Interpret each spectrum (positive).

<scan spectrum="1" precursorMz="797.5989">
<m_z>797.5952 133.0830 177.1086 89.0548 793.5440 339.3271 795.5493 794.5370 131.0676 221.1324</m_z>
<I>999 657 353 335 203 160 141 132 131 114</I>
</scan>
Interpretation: Ion formula probably C42H85O13+. Some main peaks are unassigned, so the spectrum may be mixed. Observed at 340 s.

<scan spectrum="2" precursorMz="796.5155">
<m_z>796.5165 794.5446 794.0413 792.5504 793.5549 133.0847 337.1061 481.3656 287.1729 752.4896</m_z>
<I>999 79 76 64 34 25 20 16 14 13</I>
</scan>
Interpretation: Ion formula probably C45H76NNaO7P+. This ion alone may not settle the call. Observed at 345 s.

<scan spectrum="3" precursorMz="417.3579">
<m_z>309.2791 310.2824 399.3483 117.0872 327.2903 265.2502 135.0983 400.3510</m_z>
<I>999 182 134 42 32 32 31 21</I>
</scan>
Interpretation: Ion formula probably C24H49O5+. This ion alone may not settle the call. Some main peaks are unassigned, so the spectrum may be mixed. Observed at 318 s.

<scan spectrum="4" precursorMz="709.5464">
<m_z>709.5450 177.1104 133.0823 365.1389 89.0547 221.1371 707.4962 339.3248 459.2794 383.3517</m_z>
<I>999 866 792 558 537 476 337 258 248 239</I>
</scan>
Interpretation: [M+H]+ of C38H76O11; a weak lead is CCCCCCCCC=CCCCCCCCCOCCOCCOCCOCCOCCOCCOCCOCCOCCOCCO or something close to it. Observed at 342 s.

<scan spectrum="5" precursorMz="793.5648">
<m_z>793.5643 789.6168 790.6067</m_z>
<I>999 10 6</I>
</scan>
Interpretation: Ion formula probably C44H83NaO8P+. This ion alone may not settle the call. Observed at 336 s.

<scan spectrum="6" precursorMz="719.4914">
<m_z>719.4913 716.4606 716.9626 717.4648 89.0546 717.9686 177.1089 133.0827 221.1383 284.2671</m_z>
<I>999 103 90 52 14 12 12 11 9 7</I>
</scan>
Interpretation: Ion formula probably C36H72NaO12+. Observed at 323 s.

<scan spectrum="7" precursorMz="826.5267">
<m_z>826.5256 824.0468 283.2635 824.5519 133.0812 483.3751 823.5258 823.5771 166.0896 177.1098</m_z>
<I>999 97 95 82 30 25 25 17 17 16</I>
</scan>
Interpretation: Ion formula probably C46H78NNaO8P+. This ion alone may not settle the call. Observed at 322 s.

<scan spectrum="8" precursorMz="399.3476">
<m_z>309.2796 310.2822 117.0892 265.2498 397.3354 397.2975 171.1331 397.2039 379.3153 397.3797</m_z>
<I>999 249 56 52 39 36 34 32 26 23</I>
<label>"C20H37O2+" "" "C6H13O2+" "C18H33O+" "" "" "" "" "" ""</label>
</scan>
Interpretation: [M+H]+ of C24H46O4; a weak lead is 2-(2-ethoxyethoxy)ethyl (Z)-octadec-9-enoate, CCCCCCCCC=CCCCCCCCC(=O)OCCOCCOCC or something close to it. (p = 0.58). Observed at 317 s.
Candidates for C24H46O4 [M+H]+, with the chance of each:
2-(2-ethoxyethoxy)ethyl (Z)-octadec-9-enoate, CCCCCCCCC=CCCCCCCCC(=O)OCCOCCOCC, p=58%
something else, p=42%

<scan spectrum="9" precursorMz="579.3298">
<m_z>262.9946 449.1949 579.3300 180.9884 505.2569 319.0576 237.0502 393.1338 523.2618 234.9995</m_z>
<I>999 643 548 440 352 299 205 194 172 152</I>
<label>"" "C20H34O9P+" "C28H52O10P+ (precursor)" "C4H6O6P+" "C24H42O9P+" "" "C8H14O6P+" "" "C24H44O10P+" ""</label>
</scan>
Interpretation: Ion formula probably C28H52O10P+. (p = 0.67). Observed at 318 s.

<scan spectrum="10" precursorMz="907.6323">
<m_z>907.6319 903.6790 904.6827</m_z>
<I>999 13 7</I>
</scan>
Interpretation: Ion formula probably C46H92NaO15+. This ion alone may not settle the call. Observed at 338 s.

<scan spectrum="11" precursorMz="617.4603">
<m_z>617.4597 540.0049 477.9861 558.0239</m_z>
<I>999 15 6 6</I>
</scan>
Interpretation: Ion formula probably C32H66NaO9+. This ion alone may not settle the call. Observed at 339 s.

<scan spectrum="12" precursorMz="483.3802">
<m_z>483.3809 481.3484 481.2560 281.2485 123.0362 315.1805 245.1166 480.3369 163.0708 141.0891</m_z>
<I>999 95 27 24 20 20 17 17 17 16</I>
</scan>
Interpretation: Composition C30H52NaO3+; not identified further. A better scan would help confirm this. Observed at 317 s.

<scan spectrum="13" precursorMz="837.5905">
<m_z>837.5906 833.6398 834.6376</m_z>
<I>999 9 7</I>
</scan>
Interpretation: Ion formula probably C42H86NaO14+. This ion alone may not settle the call. Observed at 335 s.

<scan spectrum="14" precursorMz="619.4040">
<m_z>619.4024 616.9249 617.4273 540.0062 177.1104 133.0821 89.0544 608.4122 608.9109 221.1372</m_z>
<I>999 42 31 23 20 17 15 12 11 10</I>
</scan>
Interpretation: Ion formula probably C39H55O6+. The call may need more than this one scan. Observed at 332 s.

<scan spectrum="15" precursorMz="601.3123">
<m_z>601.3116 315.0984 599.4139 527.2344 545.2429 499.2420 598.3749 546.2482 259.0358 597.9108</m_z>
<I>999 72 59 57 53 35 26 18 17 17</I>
<label>"C28H51NaO10P+ (precursor)" "" "" "C24H41NaO9P+" "C24H43NaO10P+" "" "" "" "" ""</label>
</scan>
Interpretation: Likely formula C28H51O10P ([M+Na]+, ion C28H51NaO10P+). A better scan would help confirm this. (p = 0.76). Observed at 320 s.

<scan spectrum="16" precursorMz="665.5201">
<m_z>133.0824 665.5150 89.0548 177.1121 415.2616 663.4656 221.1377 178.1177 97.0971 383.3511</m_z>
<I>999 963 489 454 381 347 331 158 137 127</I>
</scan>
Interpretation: Ion formula probably C36H73O10+. Some main peaks are unassigned, so the spectrum may be mixed. Observed at 342 s.

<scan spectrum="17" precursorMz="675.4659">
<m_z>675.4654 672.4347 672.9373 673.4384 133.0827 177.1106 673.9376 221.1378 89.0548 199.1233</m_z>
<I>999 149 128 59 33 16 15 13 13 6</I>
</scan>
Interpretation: Ion formula probably C34H68NaO11+. Observed at 325 s.

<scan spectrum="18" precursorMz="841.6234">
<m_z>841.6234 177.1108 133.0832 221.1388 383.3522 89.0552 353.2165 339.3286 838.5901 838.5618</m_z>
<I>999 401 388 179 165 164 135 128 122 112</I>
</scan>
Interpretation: Ion formula probably C44H89O14+. Observed at 339 s.

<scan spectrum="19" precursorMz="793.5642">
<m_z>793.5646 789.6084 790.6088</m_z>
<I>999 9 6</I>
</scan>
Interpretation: Ion formula probably C40H82NaO13+. This ion alone may not settle the call. Observed at 335 s.

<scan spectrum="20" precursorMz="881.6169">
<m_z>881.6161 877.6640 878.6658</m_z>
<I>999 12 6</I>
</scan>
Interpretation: Ion formula probably C44H90NaO15+. This ion alone may not settle the call. Observed at 334 s.

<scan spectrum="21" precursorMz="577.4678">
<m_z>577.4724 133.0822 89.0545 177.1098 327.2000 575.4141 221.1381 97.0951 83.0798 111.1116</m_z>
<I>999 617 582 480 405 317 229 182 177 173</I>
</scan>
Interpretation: No formula scored well. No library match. Observed at 343 s.

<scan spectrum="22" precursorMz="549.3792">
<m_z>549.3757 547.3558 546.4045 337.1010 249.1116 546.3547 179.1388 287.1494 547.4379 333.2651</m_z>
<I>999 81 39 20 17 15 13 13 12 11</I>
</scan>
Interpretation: Ion formula probably C32H53O7+. A better scan would help confirm this. Observed at 315 s.

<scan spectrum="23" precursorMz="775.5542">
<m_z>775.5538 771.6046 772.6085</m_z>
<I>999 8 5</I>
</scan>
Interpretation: Ion formula probably C45H77NO7P+. What was isolated is the M+1 isotope of that ion. Observed at 340 s.

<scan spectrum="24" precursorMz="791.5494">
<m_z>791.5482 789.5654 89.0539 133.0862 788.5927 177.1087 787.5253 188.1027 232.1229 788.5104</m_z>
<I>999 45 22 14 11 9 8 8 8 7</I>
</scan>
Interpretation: Ion formula probably C44H81NaO8P+. This ion alone may not settle the call. Observed at 344 s.

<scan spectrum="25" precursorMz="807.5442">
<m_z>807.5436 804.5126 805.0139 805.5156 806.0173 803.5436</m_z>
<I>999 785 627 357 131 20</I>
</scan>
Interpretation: Ion formula probably C40H80NaO14+. Observed at 322 s.

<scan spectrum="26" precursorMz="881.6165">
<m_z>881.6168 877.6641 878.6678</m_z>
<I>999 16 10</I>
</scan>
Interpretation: Composition C44H90NaO15+; not identified further. This ion alone may not settle the call. Observed at 334 s.

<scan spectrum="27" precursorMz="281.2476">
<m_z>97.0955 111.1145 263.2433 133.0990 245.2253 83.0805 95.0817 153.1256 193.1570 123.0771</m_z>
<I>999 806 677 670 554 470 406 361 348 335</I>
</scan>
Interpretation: Composition C18H33O2+; not identified further. A better scan would help confirm this. Some main peaks are unassigned, so the spectrum may be mixed. Observed at 316 s.

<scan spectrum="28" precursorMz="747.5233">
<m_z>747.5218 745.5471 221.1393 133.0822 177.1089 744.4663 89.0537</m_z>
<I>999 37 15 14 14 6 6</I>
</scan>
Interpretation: Ion formula probably C38H76NaO12+. This ion alone may not settle the call. Observed at 345 s.

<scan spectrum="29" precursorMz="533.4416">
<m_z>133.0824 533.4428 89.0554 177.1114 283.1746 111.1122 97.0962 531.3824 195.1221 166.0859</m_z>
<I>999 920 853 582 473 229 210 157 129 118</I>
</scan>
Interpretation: Likely formula C30H60O7 ([M+H]+, ion C30H61O7+). Some main peaks are unassigned, so the spectrum may be mixed. Observed at 344 s.

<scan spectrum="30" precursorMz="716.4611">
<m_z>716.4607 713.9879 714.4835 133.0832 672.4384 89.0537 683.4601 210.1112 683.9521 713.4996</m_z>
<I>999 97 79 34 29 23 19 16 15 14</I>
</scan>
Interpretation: Ion formula probably C34H70NO12S+. A better scan would help confirm this. Observed at 326 s.

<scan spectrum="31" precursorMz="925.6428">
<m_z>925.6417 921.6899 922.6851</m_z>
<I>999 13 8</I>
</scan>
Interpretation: Ion formula probably C46H94NaO16+. This ion alone may not settle the call. Observed at 333 s.

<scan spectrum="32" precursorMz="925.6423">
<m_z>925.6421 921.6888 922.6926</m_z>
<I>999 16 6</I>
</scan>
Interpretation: Ion formula probably C46H94NaO16+. This ion alone may not settle the call. Observed at 333 s.

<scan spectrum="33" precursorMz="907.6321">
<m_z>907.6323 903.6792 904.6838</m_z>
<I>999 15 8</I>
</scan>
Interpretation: Ion formula probably C46H92NaO15+. This ion alone may not settle the call. Observed at 337 s.

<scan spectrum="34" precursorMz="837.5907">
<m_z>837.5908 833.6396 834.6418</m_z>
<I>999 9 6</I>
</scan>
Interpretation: Ion formula probably C42H86NaO14+. This ion alone may not settle the call. Observed at 334 s.

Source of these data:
Source: Homo sapiens
Mass spectrometer: maXis
Study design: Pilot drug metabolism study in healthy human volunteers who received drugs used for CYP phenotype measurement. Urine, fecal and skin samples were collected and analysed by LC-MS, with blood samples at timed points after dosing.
Sample metadata: clinical group: healthy; material: skin
Dataset: DrugMetabolism
Repository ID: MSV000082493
